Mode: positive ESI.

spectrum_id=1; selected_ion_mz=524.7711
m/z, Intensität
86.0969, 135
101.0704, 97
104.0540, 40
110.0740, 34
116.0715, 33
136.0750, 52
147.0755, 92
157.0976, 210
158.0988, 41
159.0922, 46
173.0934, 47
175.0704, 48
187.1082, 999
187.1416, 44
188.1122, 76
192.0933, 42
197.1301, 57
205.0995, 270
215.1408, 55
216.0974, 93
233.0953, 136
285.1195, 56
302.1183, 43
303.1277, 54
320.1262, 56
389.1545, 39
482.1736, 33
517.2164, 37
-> Small ions: 157.0976 C7H13N2O2+, 86.0969 C5H12N+. Elutes at 236 s.

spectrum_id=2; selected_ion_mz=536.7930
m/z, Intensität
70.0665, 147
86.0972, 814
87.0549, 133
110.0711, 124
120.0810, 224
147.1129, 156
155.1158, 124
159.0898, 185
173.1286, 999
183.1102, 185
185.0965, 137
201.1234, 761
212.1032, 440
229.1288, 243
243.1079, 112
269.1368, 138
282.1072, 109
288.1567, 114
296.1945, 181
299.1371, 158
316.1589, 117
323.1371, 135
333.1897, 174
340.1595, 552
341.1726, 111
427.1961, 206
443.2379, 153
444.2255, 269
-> Small ions: 173.1286 C8H17N2O2+, 147.1129 C6H15N2O2+, 120.0810 C8H10N+, 110.0711 C5H8N3+, 87.0549 C3H7N2O+. Elutes at 228 s.

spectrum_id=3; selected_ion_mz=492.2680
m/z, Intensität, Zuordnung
70.0654, 59, C4H8N+
86.0974, 67, C5H12N+
118.0851, 66, 
120.0808, 73, C8H10N+
130.0647, 135, C9H8N+
132.0785, 120, C7H11NNa+
144.0832, 58, 
159.0919, 999, C10H11N2+
160.0945, 131, 
170.0615, 60, 
185.1035, 135, 
188.0743, 55, 
194.1300, 47, 
199.1085, 48, C9H15N2O3+
212.1399, 61, C10H18N3O2+
227.1020, 162, C10H15N2O4+
228.1073, 46, 
237.1350, 146, 
246.1278, 77, C18H16N+
251.1361, 110, C11H20N2NaO3+
254.1614, 296, 
279.1344, 65, C14H19N2O4+
287.1402, 103, 
340.1880, 50, 
452.2587, 89, 
463.2379, 45, 
480.2575, 272, 
481.2580, 136, 
-> Tentative composition C23H39N3NaO7+. Another ion of the same compound would help confirm this. Elutes at 239 s.

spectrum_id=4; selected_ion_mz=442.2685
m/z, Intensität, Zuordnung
72.0817, 45, C4H10N+
107.0490, 113, C7H7O+
112.1116, 31, 
149.0596, 45, C9H9O2+
205.1335, 162, C12H17N2O+
206.1176, 999, C12H16NO2+
207.1198, 155, 
220.1328, 72, C13H18NO2+
223.1442, 45, C12H19N2O2+
276.2063, 78, C16H26N3O+
277.1918, 112, C16H25N2O2+
278.1968, 24, 
294.2186, 89, C16H28N3O2+
425.2448, 84, C25H33N2O4+
426.2480, 20, 
442.2697, 222, precursor
-> Ion C25H36N3O4+, likely [M+H]+ of C25H35N3O4; structure open. Elutes at 219 s.
Ranked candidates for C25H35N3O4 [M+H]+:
  NCCCCN(CCCNC(=O)CCc1ccc(O)cc1)C(=O)CCc1ccc(O)cc1 (in silico) 0.11
  O=C(CCc1ccc(O)cc1)NCCCCNCCCNC(=O)CCc1ccc(O)cc1 (in silico) 0.05
  something else 0.84

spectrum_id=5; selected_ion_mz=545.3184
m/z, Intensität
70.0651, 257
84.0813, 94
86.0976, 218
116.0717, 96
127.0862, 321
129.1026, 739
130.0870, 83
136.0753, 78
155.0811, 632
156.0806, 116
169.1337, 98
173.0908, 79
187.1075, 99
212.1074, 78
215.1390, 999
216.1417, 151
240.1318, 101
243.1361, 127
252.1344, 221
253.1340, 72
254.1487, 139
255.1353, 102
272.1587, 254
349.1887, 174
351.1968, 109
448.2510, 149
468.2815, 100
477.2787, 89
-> Small ions: 169.1337 C9H17N2O+, 156.0806 C11H10N+, 155.0811 C7H11N2O2+, 136.0753 C8H10NO+, 129.1026 C6H13N2O+, 84.0813 C5H10N+, 70.0651 C4H8N+. Elutes at 217 s.

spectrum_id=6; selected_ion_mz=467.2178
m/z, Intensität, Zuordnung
121.0852, 47, C5H13O3+
130.0647, 86, C9H8N+
150.0553, 228, C8H8NO2+
159.0923, 55, C10H11N2+
281.1382, 81, C15H21O5+
301.1574, 80, 
368.0049, 43, 
467.2167, 999, precursor
-> Tentative composition C26H31N2O6+. Elutes at 252 s.

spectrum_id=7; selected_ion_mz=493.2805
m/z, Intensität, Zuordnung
98.0955, 37, 
112.1111, 45, 
119.0484, 91, C8H7O+
120.0568, 63, 
120.0804, 43, C8H10N+
129.1392, 36, C7H17N2+
136.0771, 29, 
143.1183, 34, C7H15N2O+
155.0808, 31, C7H11N2O2+
155.1179, 189, C8H15N2O+
169.1345, 77, C9H17N2O+
212.1765, 54, C11H22N3O+
214.1915, 104, C11H24N3O+
217.1385, 31, 
229.2019, 231, C11H25N4O+
251.0695, 232, 
253.0874, 35, 
265.0862, 654, C17H13O3+
266.0884, 107, 
322.1432, 65, C20H20NO3+
419.1927, 40, 
420.2006, 34, 
450.2397, 74, C26H32N3O4+
464.2569, 128, 
465.2593, 35, 
466.2521, 33, 
476.2490, 31, 
493.2808, 999, precursor
-> [M+H]+ of C28H36N4O4; a weak lead is O=C1CC2NCCCNCCCCN(CCCN1)C(=O)C1c3c(cccc32)OC1c1ccc(O)cc1 or something close to it. Elutes at 215 s.
Ranked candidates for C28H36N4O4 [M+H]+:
  O=C1C2c3cc(ccc3OC2c2ccc(O)cc2)C2CC(O)=NCCCN1CCCCNCCCN2 0.27
  O=C1CC2NCCCNCCCCN(CCCN1)C(=O)C=Cc1ccc(O)c(c1)Oc1ccc2cc1 0.15
  O=C1CC2NCCCNCCCCN(CCCN1)C(=O)C1c3c(cccc32)OC1c1ccc(O)cc1 0.14
  something else 0.44

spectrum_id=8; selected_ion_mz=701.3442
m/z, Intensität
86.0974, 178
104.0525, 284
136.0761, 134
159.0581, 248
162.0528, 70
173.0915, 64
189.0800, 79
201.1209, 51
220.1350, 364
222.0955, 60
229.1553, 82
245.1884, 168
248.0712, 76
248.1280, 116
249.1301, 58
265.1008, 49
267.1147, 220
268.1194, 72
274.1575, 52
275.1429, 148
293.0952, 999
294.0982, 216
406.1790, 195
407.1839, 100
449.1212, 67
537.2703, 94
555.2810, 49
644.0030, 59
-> Small ions: 136.0761 C8H10NO+. Elutes at 237 s.

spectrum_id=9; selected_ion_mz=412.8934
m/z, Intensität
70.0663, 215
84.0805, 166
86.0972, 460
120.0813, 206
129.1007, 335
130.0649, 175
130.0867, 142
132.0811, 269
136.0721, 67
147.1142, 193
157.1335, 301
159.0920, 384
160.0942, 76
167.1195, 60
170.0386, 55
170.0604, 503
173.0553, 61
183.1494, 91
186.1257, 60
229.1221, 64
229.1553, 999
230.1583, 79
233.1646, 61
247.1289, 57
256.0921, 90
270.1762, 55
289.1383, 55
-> Small ions: 173.0553 C6H9N2O4+, 159.0920 C10H11N2+, 157.1335 C8H17N2O+, 132.0811 C9H10N+, 130.0867 C6H12NO2+, 130.0649 C9H8N+, 120.0813 C8H10N+, 84.0805 C5H10N+. Elutes at 231 s.

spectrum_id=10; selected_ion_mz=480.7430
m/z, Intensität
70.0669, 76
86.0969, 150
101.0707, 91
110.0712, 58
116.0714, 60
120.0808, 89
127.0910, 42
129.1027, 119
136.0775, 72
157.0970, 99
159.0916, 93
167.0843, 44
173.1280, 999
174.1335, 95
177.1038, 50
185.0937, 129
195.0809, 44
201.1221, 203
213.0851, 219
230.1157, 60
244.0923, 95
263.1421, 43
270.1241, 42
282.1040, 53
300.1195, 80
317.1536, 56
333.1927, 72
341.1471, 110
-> Small ions: 159.0916 C10H11N2+, 157.0970 C7H13N2O2+, 129.1027 C6H13N2O+, 120.0808 C8H10N+, 110.0712 C5H8N3+, 101.0707 C4H9N2O+, 86.0969 C5H12N+. Elutes at 210 s.

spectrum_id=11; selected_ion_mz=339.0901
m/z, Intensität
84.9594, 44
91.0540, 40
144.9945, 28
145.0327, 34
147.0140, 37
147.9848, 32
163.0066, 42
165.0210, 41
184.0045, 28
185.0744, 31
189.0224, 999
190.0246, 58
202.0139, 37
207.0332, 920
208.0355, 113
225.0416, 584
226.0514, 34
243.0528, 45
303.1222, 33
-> Reads as siloxane background ion. Elutes at 269 s.

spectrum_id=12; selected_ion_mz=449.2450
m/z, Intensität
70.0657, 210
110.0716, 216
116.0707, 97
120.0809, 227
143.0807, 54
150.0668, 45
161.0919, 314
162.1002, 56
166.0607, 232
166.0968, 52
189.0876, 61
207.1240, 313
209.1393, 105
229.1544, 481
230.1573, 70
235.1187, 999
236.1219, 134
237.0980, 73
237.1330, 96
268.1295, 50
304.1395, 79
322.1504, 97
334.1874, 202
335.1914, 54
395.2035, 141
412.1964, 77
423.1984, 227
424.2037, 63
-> Likely magnesium adduct ion: MgC17H37N4O8+. Elutes at 241 s.

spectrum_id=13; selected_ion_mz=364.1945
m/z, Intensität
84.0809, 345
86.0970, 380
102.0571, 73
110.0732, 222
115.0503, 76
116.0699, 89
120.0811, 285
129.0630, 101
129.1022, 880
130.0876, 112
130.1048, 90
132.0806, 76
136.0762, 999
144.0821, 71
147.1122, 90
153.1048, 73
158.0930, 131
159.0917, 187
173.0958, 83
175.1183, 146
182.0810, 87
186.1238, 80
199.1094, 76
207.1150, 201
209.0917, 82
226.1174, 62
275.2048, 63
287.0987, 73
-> Small ions: 159.0917 C10H11N2+, 158.0930 C6H12N3O2+, 136.0762 C8H10NO+, 132.0806 C9H10N+, 129.1022 C6H13N2O+, 120.0811 C8H10N+, 115.0503 C4H7N2O2+, 86.0970 C5H12N+, 84.0809 C5H10N+. Elutes at 207 s.

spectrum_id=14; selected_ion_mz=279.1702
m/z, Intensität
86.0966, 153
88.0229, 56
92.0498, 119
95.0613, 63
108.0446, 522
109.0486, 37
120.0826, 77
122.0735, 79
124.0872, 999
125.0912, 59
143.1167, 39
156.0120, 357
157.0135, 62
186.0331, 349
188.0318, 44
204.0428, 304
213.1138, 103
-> Tentative composition C15H23N2O3+. Elutes at 214 s.

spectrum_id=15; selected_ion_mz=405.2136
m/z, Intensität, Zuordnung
72.0824, 75, 
84.0832, 51, 
86.0965, 122, C5H12N+
110.0714, 165, C5H8N3+
120.0822, 81, 
121.0823, 35, 
128.1060, 123, 
129.1024, 46, C6H13N2O+
132.0818, 61, C9H10N+
137.0803, 39, 
138.0910, 33, 
143.1204, 34, 
144.0814, 52, C10H10N+
146.0594, 160, C9H8NO+
159.0931, 105, 
173.1290, 174, C8H17N2O2+
183.1174, 42, C14H15+
185.1649, 34, 
187.0865, 44, C11H11N2O+
188.0699, 999, C11H10NO2+
189.0766, 146, 
199.1853, 38, 
201.1226, 75, C9H17N2O3+
205.0970, 392, C11H13N2O2+
225.1051, 38, 
245.0900, 52, 
260.1421, 50, 
306.1451, 229, C15H20N3O4+
-> Likely CC(C)C(N)C(=O)NC(C(=O)NC(Cc1c[nH]c2ccccc12)C(=O)O)C(C)O or a close isomer (C20H28N4O5, [M+H]+). Elutes at 218 s.
Ranked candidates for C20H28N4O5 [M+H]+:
  CC(C)C(N)C(=O)NC(C(=O)NC(Cc1c[nH]c2ccccc12)C(=O)O)C(C)O 0.72
  something else 0.28

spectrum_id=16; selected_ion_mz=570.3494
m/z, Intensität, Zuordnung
70.0664, 41, 
86.0969, 129, C5H12N+
102.0546, 24, 
120.0813, 35, 
129.1015, 25, 
136.0771, 43, 
173.1283, 24, 
183.1486, 34, 
201.1238, 26, 
215.1391, 999, C10H19N2O3+
216.1428, 90, 
219.1322, 22, 
229.1536, 350, 
230.1588, 34, 
243.1335, 414, C11H19N2O4+
244.1393, 54, 
249.1665, 28, 
277.1525, 28, 
328.2201, 37, 
-> Ion C27H48N5O8+, likely [M+H]+ of C27H47N5O8; structure open. Elutes at 244 s.

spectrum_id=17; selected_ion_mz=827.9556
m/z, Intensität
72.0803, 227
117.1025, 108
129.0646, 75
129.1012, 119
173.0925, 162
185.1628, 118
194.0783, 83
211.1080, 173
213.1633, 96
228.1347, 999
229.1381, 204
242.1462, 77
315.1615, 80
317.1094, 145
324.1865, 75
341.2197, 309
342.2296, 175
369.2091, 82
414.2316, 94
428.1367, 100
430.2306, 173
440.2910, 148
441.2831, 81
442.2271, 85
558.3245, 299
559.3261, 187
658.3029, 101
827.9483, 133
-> Small ions: 173.0925 C7H13N2O3+, 117.1025 C5H13N2O+, 72.0803 C4H10N+. Elutes at 238 s.

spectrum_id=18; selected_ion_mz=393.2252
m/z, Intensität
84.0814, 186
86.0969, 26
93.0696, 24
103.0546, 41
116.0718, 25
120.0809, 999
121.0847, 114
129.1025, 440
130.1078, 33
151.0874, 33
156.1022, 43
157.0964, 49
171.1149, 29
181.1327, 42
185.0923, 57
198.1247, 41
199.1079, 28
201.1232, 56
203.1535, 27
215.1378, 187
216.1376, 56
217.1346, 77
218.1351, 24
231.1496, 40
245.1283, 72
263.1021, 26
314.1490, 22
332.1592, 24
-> Small ions: 129.1025 C6H13N2O+, 120.0809 C8H10N+. Elutes at 241 s.

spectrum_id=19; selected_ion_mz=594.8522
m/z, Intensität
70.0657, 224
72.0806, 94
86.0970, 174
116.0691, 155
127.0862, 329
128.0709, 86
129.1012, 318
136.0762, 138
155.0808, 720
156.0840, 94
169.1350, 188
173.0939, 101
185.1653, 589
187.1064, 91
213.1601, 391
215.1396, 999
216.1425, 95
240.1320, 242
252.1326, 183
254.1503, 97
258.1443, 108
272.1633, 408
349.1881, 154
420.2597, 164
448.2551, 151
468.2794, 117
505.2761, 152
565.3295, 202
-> Small ions: 136.0762 C8H10NO+, 128.0709 C6H10NO2+, 127.0862 C6H11N2O+, 86.0970 C5H12N+, 72.0806 C4H10N+, 70.0657 C4H8N+. Elutes at 221 s.

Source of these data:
Source: Acinonyx jubatus
Instrument: maXis
Preparation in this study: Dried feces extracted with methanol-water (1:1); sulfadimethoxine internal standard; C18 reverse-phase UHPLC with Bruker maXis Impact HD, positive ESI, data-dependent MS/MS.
Health: healthy
Material: feces
Method: C18 positive ESI maXis
Time: Pre-transition
Treatment: diet change to new meat diet
Project: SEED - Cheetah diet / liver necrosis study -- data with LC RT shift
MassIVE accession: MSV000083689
